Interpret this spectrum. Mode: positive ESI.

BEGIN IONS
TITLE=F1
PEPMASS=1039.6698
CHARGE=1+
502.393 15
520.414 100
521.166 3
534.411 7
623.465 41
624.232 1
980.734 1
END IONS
Ion formula probably C52H101N2O14P2+. A better scan would help confirm this. Some main peaks are unassigned, so the spectrum may be mixed. tR 413 s.

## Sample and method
Organism: Homo sapiens
Instrument: LTQ Velos ETD
Method: LC-MS/MS lipidomics, positive mode
Material: blood plasma
Study: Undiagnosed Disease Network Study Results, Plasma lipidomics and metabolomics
